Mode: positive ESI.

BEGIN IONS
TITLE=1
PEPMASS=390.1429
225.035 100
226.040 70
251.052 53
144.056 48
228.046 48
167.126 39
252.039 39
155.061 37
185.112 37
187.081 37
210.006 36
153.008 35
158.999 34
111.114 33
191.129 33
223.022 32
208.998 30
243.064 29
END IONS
Tentative composition C21H25ClNO4+. May be an in-source fragment. Much of the strong signal is not assigned to this ion. Observed at 291 s.

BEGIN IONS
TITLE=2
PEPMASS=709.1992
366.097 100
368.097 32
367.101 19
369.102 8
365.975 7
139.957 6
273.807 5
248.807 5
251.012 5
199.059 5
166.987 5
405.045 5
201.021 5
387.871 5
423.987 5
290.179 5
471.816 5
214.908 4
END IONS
Tentatively O=C(Nc1ccc(Cl)cc1)N1CC2CC(C1)c1cccc(=O)n1C2 or a related isomer (C18H18ClN3O2, [2M+Na]+). Another ion of the same compound would help confirm this. Estimated probability 0.51. Observed at 240 s.

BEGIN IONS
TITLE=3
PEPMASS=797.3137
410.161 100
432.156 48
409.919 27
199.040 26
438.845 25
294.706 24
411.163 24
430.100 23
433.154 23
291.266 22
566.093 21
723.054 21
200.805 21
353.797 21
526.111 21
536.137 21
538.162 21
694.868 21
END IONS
Tentatively Cc1cc(=O)oc2cc(OC(C)C(=O)NCC3CCC(C(=O)O)CC3)ccc12 or a related isomer (C21H25NO6, [2M+Na]+). Another ion of the same compound would help confirm this. Estimated probability 0.50. Observed at 251 s.
Peak formulas, by exact mass: 199.040: C12H7O3+ | 536.137: C29H23NNaO8+

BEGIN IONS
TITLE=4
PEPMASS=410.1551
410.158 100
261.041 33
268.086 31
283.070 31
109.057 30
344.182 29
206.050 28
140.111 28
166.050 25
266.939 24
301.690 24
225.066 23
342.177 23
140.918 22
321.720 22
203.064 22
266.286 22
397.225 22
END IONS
Ion formula C21H25NNaO6+; adduct and structure open. Another ion of the same compound would help confirm this. Much of the strong signal is not assigned to this ion. Observed at 256 s.

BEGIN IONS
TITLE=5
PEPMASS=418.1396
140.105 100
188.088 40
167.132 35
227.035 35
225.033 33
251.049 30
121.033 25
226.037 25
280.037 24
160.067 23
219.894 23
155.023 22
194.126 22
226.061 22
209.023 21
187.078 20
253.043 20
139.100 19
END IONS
Tentative composition C22H25ClNO5+. Estimated probability 0.81. Observed at 291 s.
Ranked candidates for C22H26ClNO6 [M+H-H2O]+: CCc1cc(=O)oc2cc(OC(C)C(=O)NCC3CCC(C(=O)O)CC3)c(Cl)cc12, p=0.30 | Cc1c(C)c2cc(Cl)c(OC(C)C(=O)NCC3CCC(C(=O)O)CC3)cc2oc1=O, p=0.06 | CCCc1cc(=O)oc2cc(OCC(=O)NCC3CCC(C(=O)O)CC3)c(Cl)cc12, p=0.04 | other, p=0.60
Peak formulas, by exact mass: 187.078: C12H11O2+ | 227.035: C13H7O4+ | 251.049: C13H12ClO3+ | 253.043: C16H10ClO+ | 280.037: C13H11ClNO4+

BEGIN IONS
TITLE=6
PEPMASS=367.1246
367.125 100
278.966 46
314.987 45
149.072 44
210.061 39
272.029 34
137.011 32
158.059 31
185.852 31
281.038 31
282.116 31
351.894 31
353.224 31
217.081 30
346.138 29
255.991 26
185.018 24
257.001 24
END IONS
Ion formula C18H20N2NaO5+; adduct and structure open. Another ion of the same compound would help confirm this. Observed at 222 s.

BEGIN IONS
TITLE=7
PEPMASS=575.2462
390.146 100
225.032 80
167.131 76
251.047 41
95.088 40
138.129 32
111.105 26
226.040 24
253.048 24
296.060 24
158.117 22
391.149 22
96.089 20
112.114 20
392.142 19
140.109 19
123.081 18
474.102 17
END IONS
Small ions: 140.109 C8H14NO+, 138.129 C9H16N+, 112.114 C7H14N+. Observed at 293 s.

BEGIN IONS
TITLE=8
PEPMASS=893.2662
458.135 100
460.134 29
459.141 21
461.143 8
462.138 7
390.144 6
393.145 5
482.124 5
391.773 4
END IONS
Likely formula C22H26ClNO6 ([2M+Na]+, ion C44H52Cl2N2NaO12+). Another ion of the same compound would help confirm this. Estimated probability 0.76. Observed at 290 s.

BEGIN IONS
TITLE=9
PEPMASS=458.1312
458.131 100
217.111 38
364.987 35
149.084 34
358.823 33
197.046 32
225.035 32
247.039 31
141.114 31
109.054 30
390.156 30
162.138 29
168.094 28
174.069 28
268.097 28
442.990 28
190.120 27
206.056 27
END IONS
Likely formula C22H26ClNO6 ([M+Na]+, ion C22H26ClNNaO6+). Class: Coumarins and derivatives. Another ion of the same compound would help confirm this. Estimated probability 0.86. Observed at 289 s.
Peak formulas, by exact mass: 174.069: C8H13ClNO+ | 190.120: C10H17NNaO+ | 197.046: C9H9O5+ | 206.056: C6H14ClNNaO3+ | 458.131: C22H26ClNNaO6+ (precursor)

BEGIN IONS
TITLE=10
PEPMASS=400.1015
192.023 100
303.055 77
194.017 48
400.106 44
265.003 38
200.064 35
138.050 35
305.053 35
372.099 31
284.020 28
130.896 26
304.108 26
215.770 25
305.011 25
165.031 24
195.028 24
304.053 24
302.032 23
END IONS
Likely CC(NC(=O)c1cc2cc(Cl)ccc2n1C)C(=O)N1CCCC1C(=O)O or a close isomer (C18H20ClN3O4, [M+Na]+). Class: Carboxylic acids and derivatives. Another ion of the same compound would help confirm this. Estimated probability 0.79. Observed at 279 s.
Peak formulas, by exact mass: 192.023: C10H7ClNO+ | 194.017: C5H5N3NaO4+ | 200.064: C5H11N3NaO4+ | 284.020: C12H8ClN3NaO2+ | 305.053: C14H15ClNaO4+ loss of C4H5N3 | 400.106: C18H20ClN3NaO4+ (precursor)

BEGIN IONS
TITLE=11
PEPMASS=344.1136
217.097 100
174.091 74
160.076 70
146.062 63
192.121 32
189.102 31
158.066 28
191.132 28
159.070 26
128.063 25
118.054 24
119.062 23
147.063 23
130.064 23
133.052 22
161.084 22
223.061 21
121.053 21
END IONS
Likely O=C(Nc1cccc(Cl)c1)N1CC2CC(C1)c1cccc(=O)n1C2 or a close isomer (C18H18ClN3O2, [M+H]+). Class: Lupin alkaloids. Estimated probability 0.75. Observed at 234 s.
Ranked candidates for C18H18ClN3O2 [M+H]+: O=C(Nc1cccc(Cl)c1)N1CC2CC(C1)c1cccc(=O)n1C2, p=0.42 | O=C(Nc1ccc(Cl)cc1)N1CC2CC(C1)c1cccc(=O)n1C2, p=0.27 | O=C(Nc1ccccc1Cl)N1CC2CC(C1)c1cccc(=O)n1C2, p=0.04 | other, p=0.27
Peak formulas, by exact mass: 121.053: C4H10ClN2+ | 130.064: C9H8N+ | 133.052: C5H10ClN2+ | 146.062: C9H8NO+ | 159.070: C7H12ClN2+ | 160.076: C10H10NO+ | 174.091: C11H12NO+ | 189.102: C11H13N2O+ | 217.097: C12H13N2O2+

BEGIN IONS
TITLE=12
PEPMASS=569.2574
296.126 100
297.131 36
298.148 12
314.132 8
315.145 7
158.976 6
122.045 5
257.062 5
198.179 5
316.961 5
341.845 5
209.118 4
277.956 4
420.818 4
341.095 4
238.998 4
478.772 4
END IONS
Tentative composition C32H38N2NaO6+. Another ion of the same compound would help confirm this. Estimated probability 0.87. Observed at 305 s.
Peak formulas, by exact mass: 122.045: C3H8NO4+ | 209.118: C12H17O3+

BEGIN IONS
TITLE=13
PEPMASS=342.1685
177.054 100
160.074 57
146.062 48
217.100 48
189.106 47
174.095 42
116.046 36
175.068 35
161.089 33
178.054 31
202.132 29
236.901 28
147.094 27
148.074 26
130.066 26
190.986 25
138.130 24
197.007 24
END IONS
Tentative composition C20H24NO4+. May be an in-source fragment. Much of the strong signal is not assigned to this ion. Observed at 251 s.

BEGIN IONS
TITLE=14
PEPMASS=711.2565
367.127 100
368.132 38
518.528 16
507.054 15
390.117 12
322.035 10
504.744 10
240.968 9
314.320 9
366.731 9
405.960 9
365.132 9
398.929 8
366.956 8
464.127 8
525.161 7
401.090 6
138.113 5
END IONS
Likely Cc1cc(=O)oc2cc(OCC(=O)N3CCC(C(N)=O)CC3)ccc12 or a close isomer (C18H20N2O5, [2M+Na]+). Class: Coumarins and derivatives. Another ion of the same compound would help confirm this. Estimated probability 0.82. Observed at 224 s.

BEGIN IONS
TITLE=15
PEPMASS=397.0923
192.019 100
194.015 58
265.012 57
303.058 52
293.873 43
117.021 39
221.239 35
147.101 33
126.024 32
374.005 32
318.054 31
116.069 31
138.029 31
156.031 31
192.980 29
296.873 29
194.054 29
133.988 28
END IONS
Precursor loses C8H13NO5 to 194.015. Small ions: 116.069 C5H10NO2+. Observed at 283 s.

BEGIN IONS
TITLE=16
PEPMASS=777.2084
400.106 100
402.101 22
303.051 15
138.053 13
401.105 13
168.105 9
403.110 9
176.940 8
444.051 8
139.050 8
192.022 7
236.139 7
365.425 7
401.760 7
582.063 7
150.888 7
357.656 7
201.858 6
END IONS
Tentatively CC(NC(=O)c1cc2cc(Cl)ccc2n1C)C(=O)N1CCCC1C(=O)O or a related isomer (C18H20ClN3O4, [2M+Na]+). Another ion of the same compound would help confirm this. Estimated probability 0.64. Observed at 282 s.

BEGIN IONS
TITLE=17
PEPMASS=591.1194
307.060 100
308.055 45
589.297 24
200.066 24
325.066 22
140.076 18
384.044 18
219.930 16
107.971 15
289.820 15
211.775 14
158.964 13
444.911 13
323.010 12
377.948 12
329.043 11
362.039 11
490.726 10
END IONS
Unknown. Observed at 232 s.

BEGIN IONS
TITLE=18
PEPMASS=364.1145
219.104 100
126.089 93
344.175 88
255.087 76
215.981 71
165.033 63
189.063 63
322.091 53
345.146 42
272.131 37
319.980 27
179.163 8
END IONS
Tentative composition C19H19NNaO5+. Another ion of the same compound would help confirm this. Observed at 224 s.

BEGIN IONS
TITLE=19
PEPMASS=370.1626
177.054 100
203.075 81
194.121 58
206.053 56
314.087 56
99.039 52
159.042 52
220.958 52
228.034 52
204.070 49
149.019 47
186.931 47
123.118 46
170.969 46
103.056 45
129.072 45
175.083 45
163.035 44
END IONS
Tentative composition C21H24NO5+. Another ion of the same compound would help confirm this. Much of the strong signal is not assigned to this ion. Observed at 249 s.

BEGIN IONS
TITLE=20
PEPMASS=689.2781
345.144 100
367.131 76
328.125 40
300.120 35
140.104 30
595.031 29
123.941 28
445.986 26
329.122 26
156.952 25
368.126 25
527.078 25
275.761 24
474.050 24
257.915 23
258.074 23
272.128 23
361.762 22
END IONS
Likely Cc1cc(=O)oc2cc(OCC(=O)N3CCC(C(N)=O)CC3)ccc12 (C18H20N2O5, [2M+H]+). Another ion of the same compound would help confirm this. Estimated probability 0.72. Observed at 223 s.
Peak formulas, by exact mass: 272.128: C16H18NO3+ | 300.120: C12H18N3O6+ | 328.125: C11H22NO10+

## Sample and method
Instrument: maXis
Study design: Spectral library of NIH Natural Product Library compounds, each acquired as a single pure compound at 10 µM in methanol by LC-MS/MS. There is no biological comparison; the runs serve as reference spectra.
Sample: material: natural product library compound MLS002473214; method: Bruker maXis qTOF, positive ESI, C18 reversed phase LC-MS/MS; run type: standard
Data set: NIH Natural Products Library
